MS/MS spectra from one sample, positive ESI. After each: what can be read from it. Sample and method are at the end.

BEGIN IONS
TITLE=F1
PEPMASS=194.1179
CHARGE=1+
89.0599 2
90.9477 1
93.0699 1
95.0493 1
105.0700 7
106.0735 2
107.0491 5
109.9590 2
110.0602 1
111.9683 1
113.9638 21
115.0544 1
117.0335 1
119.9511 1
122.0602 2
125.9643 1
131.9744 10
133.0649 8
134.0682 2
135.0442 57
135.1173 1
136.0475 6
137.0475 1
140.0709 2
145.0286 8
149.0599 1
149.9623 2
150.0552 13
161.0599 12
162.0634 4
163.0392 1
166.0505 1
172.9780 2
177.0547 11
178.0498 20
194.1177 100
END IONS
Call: C11H16NO2+; most likely C11H15NO2 as [M+H]+. No structure assigned. Retention time: 3.5 min.

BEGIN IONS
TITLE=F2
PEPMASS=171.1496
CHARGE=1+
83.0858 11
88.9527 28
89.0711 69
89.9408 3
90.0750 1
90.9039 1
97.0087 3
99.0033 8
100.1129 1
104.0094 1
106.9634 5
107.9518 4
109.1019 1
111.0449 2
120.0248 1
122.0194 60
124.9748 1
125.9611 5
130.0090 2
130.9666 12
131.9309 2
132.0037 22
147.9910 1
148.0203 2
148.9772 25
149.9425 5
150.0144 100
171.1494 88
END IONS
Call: Ion formula probably C9H19N2O+. This spectrum alone may not be enough to confirm it. Some main peaks are unassigned, so the spectrum may be mixed. Retention time: 3.5 min.

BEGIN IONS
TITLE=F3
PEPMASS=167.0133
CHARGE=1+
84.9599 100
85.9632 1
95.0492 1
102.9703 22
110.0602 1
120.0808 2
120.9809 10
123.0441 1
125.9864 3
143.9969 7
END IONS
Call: Reads as inorganic or metal-containing ion. (p = 0.80). Retention time: 3.5 min.

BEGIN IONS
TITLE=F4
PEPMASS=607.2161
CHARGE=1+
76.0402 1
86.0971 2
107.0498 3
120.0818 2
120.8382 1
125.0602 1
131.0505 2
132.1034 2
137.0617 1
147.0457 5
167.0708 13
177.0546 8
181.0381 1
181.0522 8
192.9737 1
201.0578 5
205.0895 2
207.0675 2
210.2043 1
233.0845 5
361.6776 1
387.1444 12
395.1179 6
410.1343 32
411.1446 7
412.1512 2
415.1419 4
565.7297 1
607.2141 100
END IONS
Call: C31H36NaO11+; most likely C31H36O11 as [M+Na]+. No structure assigned. A better scan would help confirm this. (p = 0.78). Retention time: 3.6 min.
Annotated peaks: 107.0498 C7H7O+; 167.0708 C9H11O3+; 177.0546 C10H9O3+; 415.1419 C22H23O8+; 607.2141 C31H36NaO11+ precursor
Candidates for C31H36O11 [M+Na]+, with the chance of each: Hedyotol C, COc1cc(C(O)C(CO)Oc2c(OC)cc(C3OCC4C(c5ccc(O)c(OC)c5)OCC34)cc2OC)ccc1O, p=21%; buddlenol B, COc1cc(C(O)C(CO)Oc2c(OC)cc(C3Oc4c(OC)cc(C=CCO)cc4C3CO)cc2OC)ccc1O, p=10%; COc1ccc(C(O)C(CO)Oc2c(OC)cc(C3OCC4C(c5ccc(O)c(OC)c5)OCC34)cc2OC)cc1O, p=4%; something else, p=65%

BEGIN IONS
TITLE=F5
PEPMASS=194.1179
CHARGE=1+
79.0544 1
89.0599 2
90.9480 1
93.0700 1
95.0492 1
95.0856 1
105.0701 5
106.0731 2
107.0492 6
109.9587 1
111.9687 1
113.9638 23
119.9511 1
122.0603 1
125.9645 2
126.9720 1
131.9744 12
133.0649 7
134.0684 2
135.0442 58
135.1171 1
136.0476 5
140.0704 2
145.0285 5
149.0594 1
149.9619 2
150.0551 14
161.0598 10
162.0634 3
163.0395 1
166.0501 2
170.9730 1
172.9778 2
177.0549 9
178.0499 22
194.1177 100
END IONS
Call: C11H16NO2+; most likely C11H15NO2 as [M+H]+. No structure assigned. (p = 0.72). Retention time: 3.6 min.
Annotated peaks: 105.0701 C8H9+ (loss of C3H7NO2); 107.0492 C7H7O+ (loss of C4H9NO); 133.0649 C9H9O+ (loss of C2H7NO); 135.0442 C8H7O2+ (loss of C3H9N); 150.0551 C8H8NO2+ (loss of C3H8); 194.1177 C11H16NO2+ precursor

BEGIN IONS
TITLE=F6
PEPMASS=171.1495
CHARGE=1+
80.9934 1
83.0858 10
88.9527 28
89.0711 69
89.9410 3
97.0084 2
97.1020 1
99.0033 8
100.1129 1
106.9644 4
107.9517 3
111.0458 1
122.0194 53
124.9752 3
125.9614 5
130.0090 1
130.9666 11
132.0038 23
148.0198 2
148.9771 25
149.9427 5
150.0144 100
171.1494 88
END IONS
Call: Ion formula probably C9H19N2O+. This spectrum alone may not be enough to confirm it. Some main peaks are unassigned, so the spectrum may be mixed. Retention time: 3.6 min.

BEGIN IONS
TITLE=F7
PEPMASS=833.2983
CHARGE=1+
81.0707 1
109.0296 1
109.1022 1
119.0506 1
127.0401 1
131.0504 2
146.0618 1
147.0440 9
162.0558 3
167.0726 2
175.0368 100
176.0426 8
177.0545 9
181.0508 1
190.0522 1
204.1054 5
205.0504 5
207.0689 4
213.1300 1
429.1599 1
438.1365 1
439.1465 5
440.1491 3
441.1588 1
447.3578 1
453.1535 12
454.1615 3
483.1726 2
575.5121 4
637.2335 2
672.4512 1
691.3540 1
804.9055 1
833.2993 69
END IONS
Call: C42H50NaO16+; most likely C42H50O16 as [M+Na]+. No structure assigned. A better scan would help confirm this. (p = 0.75). Retention time: 3.6 min.
Annotated peaks: 147.0440 C9H7O2+; 175.0368 C8H8NaO3+; 177.0545 C10H9O3+; 205.0504 C11H9O4+; 833.2993 C42H50NaO16+ precursor
Candidates for C42H50O16 [M+Na]+, with the chance of each: COc1cc(C(O)C(CO)Oc2c(OC)cc(C3OCC4C(c5cc(OC)c(OC(CO)C(O)c6ccc(O)c(OC)c6)c(OC)c5)OCC34)cc2OC)ccc1O, p=16%; COc1cc(C(O)C(CO)Oc2ccc(C(O)C(CO)Oc3c(OC)cc(C4OCC5C(c6cc(OC)c(O)c(OC)c6)OCC45)cc3OC)cc2OC)ccc1O, p=4%; COc1cc(C(O)C(CO)Oc2c(OC)cc(C(O)C(CO)Oc3c(OC)cc(C4Oc5c(OC)cc(C=CCO)cc5C4CO)cc3OC)cc2OC)ccc1O, p=3%; COc1cc(C(O)C(CO)Oc2c(OC)cc(C3OCC4C(c5cc(OC)c(OC(CO)C(O)c6cccc(O)c6OC)c(OC)c5)OCC34)cc2OC)ccc1O, p=3%; something else, p=74%

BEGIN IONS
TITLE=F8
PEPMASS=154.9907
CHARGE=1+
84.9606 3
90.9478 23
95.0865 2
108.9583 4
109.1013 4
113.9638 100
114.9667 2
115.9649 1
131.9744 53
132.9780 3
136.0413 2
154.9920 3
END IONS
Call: Reads as inorganic or metal-containing ion. (p = 0.80). Retention time: 3.6 min.

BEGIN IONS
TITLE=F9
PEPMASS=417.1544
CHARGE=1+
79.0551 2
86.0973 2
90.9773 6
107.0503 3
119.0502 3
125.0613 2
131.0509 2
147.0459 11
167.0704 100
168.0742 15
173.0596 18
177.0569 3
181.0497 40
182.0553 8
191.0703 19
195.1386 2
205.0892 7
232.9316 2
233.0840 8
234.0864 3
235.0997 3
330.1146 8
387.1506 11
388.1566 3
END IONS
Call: The ion is C22H25O8+. Likely class: Furanoid lignans. A better scan would help confirm this. (p = 0.93). Retention time: 3.7 min.
Annotated peaks: 167.0704 C9H11O3+; 173.0596 C11H9O2+; 181.0497 C9H9O4+; 191.0703 C11H11O3+
Candidates, with the chance of each: Ciwujiatone, COc1cc(C(=O)C2COC(c3cc(OC)c(O)c(OC)c3)C2CO)cc(OC)c1O as [M+H-H2O]+, p=19%; COc1cc(C2OCC3C(c4cc(OC)c5c(c4)OCO5)OCC23)cc(OC)c1O as [M+H]+, p=11%; COc1cc(C2OCC3C(c4cc(OC)c(O)c(OC)c4)OCC23)cc(C=O)c1O as [M+H]+, p=5%; something else, p=65%

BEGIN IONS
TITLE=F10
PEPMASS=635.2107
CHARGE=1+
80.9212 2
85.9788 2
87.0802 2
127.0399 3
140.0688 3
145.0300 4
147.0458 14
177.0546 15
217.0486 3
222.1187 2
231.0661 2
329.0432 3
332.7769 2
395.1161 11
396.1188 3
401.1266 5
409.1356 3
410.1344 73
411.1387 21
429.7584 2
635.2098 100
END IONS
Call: C32H36NaO12+; most likely C32H36O12 as [M+Na]+. No structure assigned. (p = 0.85). Retention time: 3.7 min.
Annotated peaks: 127.0399 C6H7O3+; 177.0546 C10H9O3+; 409.1356 C16H25O12+; 635.2098 C32H36NaO12+ precursor

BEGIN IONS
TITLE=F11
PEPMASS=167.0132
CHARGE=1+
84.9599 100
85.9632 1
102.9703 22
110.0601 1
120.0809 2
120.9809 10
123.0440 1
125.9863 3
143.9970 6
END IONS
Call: Reads as inorganic or metal-containing ion. (p = 0.80). Retention time: 3.7 min.

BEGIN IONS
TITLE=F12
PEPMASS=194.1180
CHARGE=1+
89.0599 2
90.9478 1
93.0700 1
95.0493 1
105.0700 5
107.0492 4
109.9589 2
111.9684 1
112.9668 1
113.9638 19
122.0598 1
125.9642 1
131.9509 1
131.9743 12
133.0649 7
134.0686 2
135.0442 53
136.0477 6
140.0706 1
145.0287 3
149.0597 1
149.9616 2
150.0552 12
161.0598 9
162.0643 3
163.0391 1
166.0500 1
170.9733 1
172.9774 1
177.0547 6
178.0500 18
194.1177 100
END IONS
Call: C11H16NO2+; most likely C11H15NO2 as [M+H]+. No structure assigned. (p = 0.72). Retention time: 3.7 min.
Annotated peaks: 105.0700 C8H9+ (loss of C3H7NO2); 107.0492 C7H7O+ (loss of C4H9NO); 133.0649 C9H9O+ (loss of C2H7NO); 135.0442 C8H7O2+ (loss of C3H9N); 150.0552 C8H8NO2+ (loss of C3H8); 194.1177 C11H16NO2+ precursor

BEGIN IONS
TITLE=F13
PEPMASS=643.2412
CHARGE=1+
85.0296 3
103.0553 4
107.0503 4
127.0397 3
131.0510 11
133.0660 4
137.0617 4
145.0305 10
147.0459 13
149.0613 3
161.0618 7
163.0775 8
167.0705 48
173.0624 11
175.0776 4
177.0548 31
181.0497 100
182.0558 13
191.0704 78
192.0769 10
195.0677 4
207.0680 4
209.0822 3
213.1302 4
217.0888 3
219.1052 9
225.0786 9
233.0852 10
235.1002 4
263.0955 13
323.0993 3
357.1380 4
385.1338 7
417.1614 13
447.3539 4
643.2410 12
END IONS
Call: C33H39O13+; most likely C33H38O13 as [M+H]+. No structure assigned. (p = 0.89). Retention time: 3.7 min.
Annotated peaks: 103.0553 C8H7+; 133.0660 C9H9O+; 167.0705 C9H11O3+; 177.0548 C10H9O3+; 181.0497 C9H9O4+; 191.0704 C11H11O3+; 192.0769 C11H12O3+•; 357.1380 C13H25O11+; 385.1338 C14H25O12+; 417.1614 C15H29O13+; 643.2410 C33H39O13+ precursor

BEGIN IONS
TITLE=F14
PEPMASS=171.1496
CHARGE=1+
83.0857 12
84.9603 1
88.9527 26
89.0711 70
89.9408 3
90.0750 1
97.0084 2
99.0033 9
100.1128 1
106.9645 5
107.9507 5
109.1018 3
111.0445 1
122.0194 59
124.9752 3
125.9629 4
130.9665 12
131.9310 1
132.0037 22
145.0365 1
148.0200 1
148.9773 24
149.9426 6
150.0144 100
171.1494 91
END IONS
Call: Ion formula probably C9H19N2O+. This spectrum alone may not be enough to confirm it. Some main peaks are unassigned, so the spectrum may be mixed. Retention time: 3.7 min.

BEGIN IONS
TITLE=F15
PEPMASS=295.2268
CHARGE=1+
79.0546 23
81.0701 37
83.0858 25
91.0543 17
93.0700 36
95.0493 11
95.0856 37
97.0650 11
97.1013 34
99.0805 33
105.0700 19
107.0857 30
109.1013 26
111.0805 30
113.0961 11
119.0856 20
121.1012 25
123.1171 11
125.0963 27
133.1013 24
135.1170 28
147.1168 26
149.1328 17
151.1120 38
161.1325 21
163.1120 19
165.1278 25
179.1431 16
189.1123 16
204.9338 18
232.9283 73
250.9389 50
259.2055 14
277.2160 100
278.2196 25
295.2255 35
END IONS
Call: Ion formula probably C18H31O3+. (p = 0.56). Retention time: 3.8 min.
Annotated peaks: 79.0546 C6H7+; 81.0701 C6H9+; 83.0858 C6H11+; 91.0543 C7H7+; 93.0700 C7H9+; 95.0493 C6H7O+; 95.0856 C7H11+; 97.0650 C6H9O+; 97.1013 C7H13+; 99.0805 C6H11O+; 105.0700 C8H9+; 107.0857 C8H11+; 109.1013 C8H13+; 111.0805 C7H11O+; 113.0961 C7H13O+; 119.0856 C9H11+; 121.1012 C9H13+; 123.1171 C9H15+; 125.0963 C8H13O+; 133.1013 C10H13+; 135.1170 C10H15+; 147.1168 C11H15+; 149.1328 C11H17+; 151.1120 C10H15O+; 161.1325 C12H17+; 163.1120 C11H15O+; 165.1278 C11H17O+; 179.1431 C12H19O+; 259.2055 C18H27O+ (loss of 2 H2O); 277.2160 C18H29O2+ (loss of H2O); 295.2255 C18H31O3+ precursor

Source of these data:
Species: Zea mays
Acquired on: Q-Exactive
Preparation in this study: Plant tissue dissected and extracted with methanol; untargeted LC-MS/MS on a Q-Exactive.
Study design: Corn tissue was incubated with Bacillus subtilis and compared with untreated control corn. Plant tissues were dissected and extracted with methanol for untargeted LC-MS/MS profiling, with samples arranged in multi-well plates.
Extract: methanol
Treatment: untreated control
Material: corn plant tissue
Title: Corn-Bacillus Interaction V
